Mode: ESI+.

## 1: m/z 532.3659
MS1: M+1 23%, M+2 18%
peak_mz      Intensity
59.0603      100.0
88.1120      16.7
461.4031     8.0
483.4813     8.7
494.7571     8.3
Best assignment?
Small ions: 88.1120 C5H14N+, 59.0603 C2H7N2+. Eluted at 4.7 min. Energy setting: 30.

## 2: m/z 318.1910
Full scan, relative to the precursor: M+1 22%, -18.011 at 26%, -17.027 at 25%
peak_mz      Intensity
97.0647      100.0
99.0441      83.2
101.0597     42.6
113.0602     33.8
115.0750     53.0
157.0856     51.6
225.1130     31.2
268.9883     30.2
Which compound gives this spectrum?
Ion C15H28NO6+, likely [M+NH4]+ of C15H24O6; structure open. Eluted at 4.7 min. Energy setting: 30.
Peak formulas, by exact mass: 97.0647 C6H9O+; 99.0441 C5H7O2+; 101.0597 C5H9O2+; 113.0602 C6H9O2+; 115.0750 C6H11O2+; 157.0856 C8H13O3+

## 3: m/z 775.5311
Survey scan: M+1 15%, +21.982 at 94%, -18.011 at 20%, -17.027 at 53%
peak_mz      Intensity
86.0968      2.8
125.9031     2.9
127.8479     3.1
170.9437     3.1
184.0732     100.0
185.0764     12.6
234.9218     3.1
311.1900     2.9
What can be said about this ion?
A weak lead: PS 35:2, C41H76NO10P, [M+H]+. The selected precursor is its M+1 isotope peak. Eluted at 4.7 min. Energy setting: 30.

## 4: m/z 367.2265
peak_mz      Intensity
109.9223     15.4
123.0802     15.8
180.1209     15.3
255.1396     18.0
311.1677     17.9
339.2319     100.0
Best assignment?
Ion formula probably C24H31O3+. A better scan would help confirm this. The spectrum may be mixed. Eluted at 4.7 min. Energy setting: 30.
Peak formulas, by exact mass: 123.0802 C8H11O+; 339.2319 C23H31O2+

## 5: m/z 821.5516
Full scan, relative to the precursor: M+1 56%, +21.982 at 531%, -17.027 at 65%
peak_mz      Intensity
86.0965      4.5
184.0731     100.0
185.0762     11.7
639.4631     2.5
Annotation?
Probably PC 38:7;O, C46H78NO9P, as [M+H]+. The selected precursor is its M+1 isotope peak. Eluted at 4.6 min. Energy setting: 30.

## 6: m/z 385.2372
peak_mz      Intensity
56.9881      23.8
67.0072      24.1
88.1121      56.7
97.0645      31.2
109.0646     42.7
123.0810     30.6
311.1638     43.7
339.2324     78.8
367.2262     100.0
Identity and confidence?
Ion formula probably C24H33O4+. A better scan would help confirm this. The spectrum may be mixed. Eluted at 4.7 min. Energy setting: 30.
Peak formulas, by exact mass: 97.0645 C6H9O+; 109.0646 C7H9O+; 123.0810 C8H11O+; 311.1638 C20H23O3+; 367.2262 C24H31O3+

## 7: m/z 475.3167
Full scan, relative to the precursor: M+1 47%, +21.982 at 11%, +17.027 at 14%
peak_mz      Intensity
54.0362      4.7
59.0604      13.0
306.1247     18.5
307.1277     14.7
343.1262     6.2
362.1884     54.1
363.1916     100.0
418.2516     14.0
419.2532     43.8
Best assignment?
Ion formula probably C28H45NO3P+. The selected precursor is its M+1 isotope peak. Eluted at 4.7 min. Energy setting: 30.

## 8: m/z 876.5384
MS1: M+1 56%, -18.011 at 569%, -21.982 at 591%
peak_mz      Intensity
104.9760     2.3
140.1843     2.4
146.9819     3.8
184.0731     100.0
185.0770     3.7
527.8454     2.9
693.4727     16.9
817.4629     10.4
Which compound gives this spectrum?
Ion formula probably C46H80NNaO11P+. Another ion of the same compound would help confirm this. Eluted at 4.6 min. Energy setting: 30.
Peak formulas, by exact mass: 693.4727 C43H65O7+; 817.4629 C43H71NaO11P+

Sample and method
Mass spectrometer: Thermo Orbitrap ID-X Tribrid
Method: positive mode lipidomics, C18
Run type: pooled QC
This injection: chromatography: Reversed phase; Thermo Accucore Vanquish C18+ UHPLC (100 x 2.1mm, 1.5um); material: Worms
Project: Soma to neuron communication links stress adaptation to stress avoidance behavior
